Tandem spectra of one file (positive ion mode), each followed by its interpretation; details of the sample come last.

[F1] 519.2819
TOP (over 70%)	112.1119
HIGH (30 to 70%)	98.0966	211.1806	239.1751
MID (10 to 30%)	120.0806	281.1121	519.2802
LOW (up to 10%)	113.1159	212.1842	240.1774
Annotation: Small ions: 120.0806 C8H10N+, 112.1119 C7H14N+, 98.0966 C6H12N+. RT 379 s.

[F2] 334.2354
TOP (over 70%)	334.2349 [C18H33NNaO3+ precursor]
MID (10 to 30%)	91.0544 [C7H7+]
LOW (up to 10%)	81.0694 [C6H9+]	95.0857 [C7H11+]	242.2104 [C14H28NO2+ (loss of C4H5NaO)]	332.2205
Annotation: Ion formula probably C18H33NNaO3+. (p = 0.77). RT 482 s.

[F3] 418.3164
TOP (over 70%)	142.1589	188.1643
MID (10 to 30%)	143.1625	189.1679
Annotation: Formula candidates: C22H44NO6+ (score 0.75, explains 74%). Under C22H44NO6+: main product ions: 188.1643 C10H22NO2+, 142.1589 C9H20N+. RT 349 s.

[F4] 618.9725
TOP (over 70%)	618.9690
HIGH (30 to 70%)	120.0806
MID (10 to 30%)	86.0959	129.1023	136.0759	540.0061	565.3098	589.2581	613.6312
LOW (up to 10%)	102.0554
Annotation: Small ions: 136.0759 C8H10NO+, 129.1023 C6H13N2O+, 120.0806 C8H10N+, 102.0554 C4H8NO2+, 86.0959 C5H12N+. RT 344 s.

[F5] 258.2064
TOP (over 70%)	197.1070
MID (10 to 30%)	81.0700 [C6H9+]	91.0536 [C7H7+]	93.0694 [C7H9+]	95.0853 [C7H11+]	109.1010 [C8H13+]	121.1009 [C9H13+]	175.1474 [C13H19+ (loss of CH9NO3)]	205.1595 [C14H21O+ (loss of 2 H2O + NH3)]	221.1541
Annotation: Ion formula probably C14H28NO3+. (p = 0.80). RT 344 s.

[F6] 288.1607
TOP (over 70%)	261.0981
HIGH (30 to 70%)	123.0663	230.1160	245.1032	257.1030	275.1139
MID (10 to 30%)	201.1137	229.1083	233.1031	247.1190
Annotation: Small ions: 123.0663 C5H7N4+. RT 213 s.

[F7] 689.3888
TOP (over 70%)	112.1119 [C7H14N+]	225.1961 [C13H25N2O+]	689.3860 [C34H53N6O9+ precursor]
MID (10 to 30%)	197.2010 [C12H25N2+]	226.1991	253.1914 [C14H25N2O2+]	312.1547 [C14H22N3O5+]	425.2393 [C20H33N4O6+]	524.3066 [C25H42N5O7+]
LOW (up to 10%)	310.2123 [C16H28N3O3+]
Annotation: Likely formula C34H52N6O9 ([M+H]+, ion C34H53N6O9+). (p = 0.84). RT 439 s.

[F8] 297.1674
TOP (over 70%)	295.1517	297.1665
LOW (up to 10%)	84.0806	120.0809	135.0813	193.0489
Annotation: Small ions: 120.0809 C8H10N+, 84.0806 C5H10N+. Formula candidates: C20H25S+ (score 0.17, explains 50%). RT 311 s.

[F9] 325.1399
TOP (over 70%)	191.0814 [C10H11N2O2+]
HIGH (30 to 70%)	325.1394 [C15H21N2O6+ precursor]
MID (10 to 30%)	173.0706 [C10H9N2O+]	192.0844	307.1280 [C15H19N2O5+ (loss of H2O)]
LOW (up to 10%)	81.0332 [C5H5O+]	147.0920 [C9H11N2+]	175.0867 [C10H11N2O+]
Annotation: [M+H]+ of C15H20N2O6, probably Quinoxalinedione + 2Methyl +, Cc1cc2[nH]c(=O)c(=O)n(CC(O)C(O)C(O)CO)c2cc1C. (p = 0.78). RT 230 s.
Structure candidates for C15H20N2O6 [M+H]+, most likely first: 78% Quinoxalinedione + 2Methyl +, Cc1cc2[nH]c(=O)c(=O)n(CC(O)C(O)C(O)CO)c2cc1C; 5% Cc1cc2[nH]c(=O)c(=O)[nH]c2c(CC(O)C(O)C(O)CO)c1C; 17% other

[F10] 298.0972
TOP (over 70%)	136.0619 [C5H6N5+]
HIGH (30 to 70%)	180.0880 [C7H10N5O+]
MID (10 to 30%)	298.0981 [C11H16N5O3S+ precursor]
LOW (up to 10%)	137.0629	164.0930 [C7H10N5+]	181.0900
Annotation: [M+H]+ of C11H15N5O3S; probably 5'-methylthioadenosine, CSCC1OC(n2cnc3c(N)ncnc32)C(O)C1O or a near isomer. (p = 0.71). RT 72 s.
Structure candidates for C11H15N5O3S [M+H]+, most likely first: 36% 5'-methylthioadenosine, CSCC1OC(n2cnc3c(N)ncnc32)C(O)C1O; 64% other

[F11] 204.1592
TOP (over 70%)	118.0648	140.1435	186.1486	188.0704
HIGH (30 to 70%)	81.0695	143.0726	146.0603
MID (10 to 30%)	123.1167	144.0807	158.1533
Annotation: Likely formula C10H21NO3 ([M+H]+, ion C10H22NO3+). Much of the strong signal is not assigned to this ion. RT 66 s.

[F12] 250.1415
TOP (over 70%)	250.1412 [C12H21NNaO3+ precursor]
LOW (up to 10%)	84.0800 [C5H10N+]	206.1539	232.1301 [C12H19NNaO2+ (loss of H2O)]	234.1469
Annotation: Ion formula probably C12H21NNaO3+. (p = 0.63). RT 292 s.

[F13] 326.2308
TOP (over 70%)	326.2305 [C16H33NNaO4+ precursor]
LOW (up to 10%)	81.0696 [C6H9+]	93.0703 [C7H9+]	95.0848 [C7H11+]	109.1009 [C8H13+]	133.1008 [C10H13+]	275.1997	292.2262	293.2102	310.2382
Annotation: Likely formula C16H33NO4 ([M+Na]+, ion C16H33NNaO4+). This ion alone may not settle the call. (p = 0.71). RT 403 s.

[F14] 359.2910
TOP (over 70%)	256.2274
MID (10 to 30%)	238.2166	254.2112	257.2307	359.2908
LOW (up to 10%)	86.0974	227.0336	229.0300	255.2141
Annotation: Formula candidates: C19H39N2O4+ (score 0.22, explains 59%). RT 358 s.

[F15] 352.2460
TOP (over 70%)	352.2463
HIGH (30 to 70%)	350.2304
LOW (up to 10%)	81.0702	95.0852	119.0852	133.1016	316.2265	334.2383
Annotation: The ion is C18H35NNaO4+. RT 401 s.

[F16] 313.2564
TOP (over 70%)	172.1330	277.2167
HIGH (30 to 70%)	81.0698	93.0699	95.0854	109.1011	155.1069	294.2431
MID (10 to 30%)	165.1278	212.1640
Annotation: Small ions: 109.1011 C8H13+, 95.0854 C7H11+, 93.0699 C7H9+, 81.0698 C6H9+. RT 423 s.

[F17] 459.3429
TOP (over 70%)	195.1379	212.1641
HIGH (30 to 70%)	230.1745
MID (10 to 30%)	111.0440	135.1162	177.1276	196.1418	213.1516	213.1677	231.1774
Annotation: Formula candidates: C24H47N2O6+ (score 0.64, explains 83%). Under C24H47N2O6+: fragments: 230.1745 C12H24NO3+, 212.1641 C12H22NO2+, 195.1379 C12H19O2+, 177.1276 C12H17O+, 135.1162 C10H15+, 111.0440 C6H7O2+. RT 302 s.

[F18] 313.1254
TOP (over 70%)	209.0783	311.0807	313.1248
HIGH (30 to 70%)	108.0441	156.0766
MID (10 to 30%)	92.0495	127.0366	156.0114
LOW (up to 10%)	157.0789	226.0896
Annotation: Small ions: 156.0766 C6H10N3O2+, 108.0441 C6H6NO+, 92.0495 C6H6N+. RT 339 s.

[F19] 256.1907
TOP (over 70%)	240.1956
HIGH (30 to 70%)	79.0542 [C6H7+]	81.0695 [C6H9+]	93.0696 [C7H9+]	95.0854 [C7H11+]	121.1009 [C9H13+]	161.1323 [C12H17+ (loss of C2H9NO3)]	197.1533 [C12H21O2+ (loss of C2H5NO)]	221.1533 [C14H21O2+ (loss of H2O + NH3)]	256.1907 [C14H26NO3+ precursor]
Annotation: The ion is C14H26NO3+. (p = 0.94). RT 382 s.

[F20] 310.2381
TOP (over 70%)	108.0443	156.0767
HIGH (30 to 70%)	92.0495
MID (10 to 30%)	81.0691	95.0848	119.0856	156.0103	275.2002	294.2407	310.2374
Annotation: Precursor loses H2O + NH3 to 275.2002. Small ions: 119.0856 C9H11+, 108.0443 C6H6NO+, 92.0495 C6H6N+. RT 366 s.

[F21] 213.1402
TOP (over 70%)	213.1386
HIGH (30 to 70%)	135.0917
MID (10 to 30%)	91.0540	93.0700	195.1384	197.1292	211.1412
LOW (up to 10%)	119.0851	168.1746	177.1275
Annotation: Small ions: 135.0917 C8H11N2+, 119.0851 C9H11+, 93.0700 C7H9+, 91.0540 C7H7+. RT 260 s.

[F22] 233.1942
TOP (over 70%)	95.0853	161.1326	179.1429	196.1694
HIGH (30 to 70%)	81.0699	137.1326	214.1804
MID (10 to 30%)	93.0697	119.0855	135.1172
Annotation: The ion is C12H26NO3+. What was isolated is the M+1 isotope of that ion. (p = 0.95). RT 289 s.

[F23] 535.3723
TOP (over 70%)	278.1725 [C14H25NNaO3+]
HIGH (30 to 70%)	280.1880 [C14H27NNaO3+]
MID (10 to 30%)	279.1758
LOW (up to 10%)	281.1909
Annotation: Ion formula probably C28H52N2NaO6+. (p = 0.59). RT 391 s.

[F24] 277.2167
TOP (over 70%)	275.1543	277.2162 [C18H29O2+ precursor]
HIGH (30 to 70%)	91.0541 [C7H7+]	93.0699 [C7H9+]
MID (10 to 30%)	79.0540 [C6H7+]	105.0702 [C8H9+]	107.0854 [C8H11+]	119.0860 [C9H11+]	133.1021 [C10H13+]	259.2057 [C18H27O+ (loss of H2O)]
Annotation: The ion is C18H29O2+. (p = 1.00). RT 420 s.

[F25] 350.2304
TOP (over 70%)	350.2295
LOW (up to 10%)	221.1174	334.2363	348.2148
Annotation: Ion formula probably C18H33NNaO4+. RT 449 s.

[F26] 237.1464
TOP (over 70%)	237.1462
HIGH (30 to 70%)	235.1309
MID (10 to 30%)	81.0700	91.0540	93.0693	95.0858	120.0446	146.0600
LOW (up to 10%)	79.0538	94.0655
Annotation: Ion formula probably C12H22NaO3+. The call may need more than this one scan. RT 405 s.

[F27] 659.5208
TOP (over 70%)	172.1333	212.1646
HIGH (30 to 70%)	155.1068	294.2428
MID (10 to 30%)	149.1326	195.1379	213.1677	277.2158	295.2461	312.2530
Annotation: Small ions: 172.1333 C9H18NO2+, 155.1068 C9H15O2+, 149.1326 C11H17+. Formula candidates: C36H71N2O8+ (score 0.29, explains 88%). RT 419 s.

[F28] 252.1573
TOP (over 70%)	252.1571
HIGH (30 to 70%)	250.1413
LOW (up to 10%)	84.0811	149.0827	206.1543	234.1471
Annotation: Ion formula probably C12H23NNaO3+. RT 296 s.

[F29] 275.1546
TOP (over 70%)	275.1546 [C19H19N2+ precursor]
MID (10 to 30%)	91.0538 [C7H7+]
LOW (up to 10%)	79.0541 [C6H7+]	93.0701 [C7H9+]	105.0702 [C8H9+]	119.0855 [C9H11+]	169.0762 [C11H9N2+]	259.1241	259.2066	260.1309 [C18H16N2+•]
Annotation: Ion formula probably C19H19N2+. (p = 0.55). RT 423 s.

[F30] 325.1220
TOP (over 70%)	120.0807 [C8H10N+]
HIGH (30 to 70%)	166.0862 [C9H12NO2+]
MID (10 to 30%)	104.0529 [C4H10NS+]	121.0840
LOW (up to 10%)	93.0700 [C7H9+]	103.0543 [C8H7+]	167.0887	288.1974	306.2058
Annotation: [M+H]+ of C15H20N2O4S; probably N-formylmethionylphenylalanine, CSCCC(NC=O)C(=O)NC(Cc1ccccc1)C(=O)O or a near isomer. Class: Carboxylic acids and derivatives. (p = 0.73). RT 328 s.
Structure candidates for C15H20N2O4S [M+H]+, most likely first: 73% N-formylmethionylphenylalanine, CSCCC(NC=O)C(=O)NC(Cc1ccccc1)C(=O)O; 27% other

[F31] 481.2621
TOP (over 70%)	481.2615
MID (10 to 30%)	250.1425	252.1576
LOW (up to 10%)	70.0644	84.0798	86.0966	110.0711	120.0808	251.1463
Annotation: Small ions: 120.0808 C8H10N+, 110.0711 C5H8N3+, 86.0966 C5H12N+. RT 265 s.

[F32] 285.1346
TOP (over 70%)	285.1350 [C15H17N4O2+ precursor]
HIGH (30 to 70%)	110.0712 [C5H8N3+]
MID (10 to 30%)	120.0806 [C8H10N+]
LOW (up to 10%)	82.0524	83.0601 [C4H7N2+]	166.0605 [C7H8N3O2+]	212.1186 [C13H14N3+ (loss of C2H3NO2)]	257.1398 [C14H17N4O+ (loss of CO)]
Annotation: [M+H]+ of C15H16N4O2; probably CYCLO(-HIS-PHE), O=C1NC(Cc2cnc[nH]2)C(=O)NC1Cc1ccccc1 or a near isomer. (p = 0.71). RT 62 s.
Structure candidates, most likely first: 71% CYCLO(-HIS-PHE), O=C1NC(Cc2cnc[nH]2)C(=O)NC1Cc1ccccc1 as [M+H]+; 9% Phe-his, NC(Cc1ccccc1)C(=O)NC(Cc1cnc[nH]1)C(=O)O as [M+H-H2O]+; 20% other

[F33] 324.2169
TOP (over 70%)	324.2169 [C18H30NO4+ precursor]
MID (10 to 30%)	95.0490 [C6H7O+]	154.0865 [C8H12NO2+]	195.1387 [C12H19O2+]	289.1799 [C18H25O3+ (loss of H2O + NH3)]	306.2072 [C18H28NO3+ (loss of H2O)]	322.2007
LOW (up to 10%)	70.0649 [C4H8N+]	138.0554 [C7H8NO2+]	307.2111
Annotation: Tentatively O=C(CCCCCCCCCO)NCCc1ccc(O)c(O)c1 (C18H29NO4, [M+H]+). (p = 0.51). RT 362 s.
Structure candidates for C18H29NO4 [M+H]+, most likely first: 51% O=C(CCCCCCCCCO)NCCc1ccc(O)c(O)c1; 3% CC(O)CCCCCCCC(=O)NCCc1ccc(O)c(O)c1 (in silico); 46% other

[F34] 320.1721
TOP (over 70%)	136.0617 [C5H6N5+]	204.1243 [C10H14N5+]
HIGH (30 to 70%)	148.0616 [C6H6N5+]	320.1720 [C15H22N5O3+ precursor]
MID (10 to 30%)	83.0605 [C4H7N2+]
LOW (up to 10%)	91.0536 [C7H7+]	120.0796	137.0638	205.1278
Annotation: Likely formula C15H21N5O3 ([M+H]+, ion C15H22N5O3+). (p = 0.98). RT 309 s.
Structure candidates for C15H21N5O3 [M+H]+, most likely first: 30% CC(C)=CCNc1ncnc2c1ncn2C1CC(O)C(CO)O1; 4% 5  -Deoxy-deoxyzeatin riboside, CC(C)=CCNc1ncnc2c1ncn2C1OC(C)C(O)C1O; 66% other

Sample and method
Organism: Burkholderia cenocepacia
Instrument: impact II
Sample: genotype: hmgA mutant (pyomelanin-producing); strain: K56-2; medium: synthetic CF sputum medium (SCFM2); method: positive mode, impact II
Project: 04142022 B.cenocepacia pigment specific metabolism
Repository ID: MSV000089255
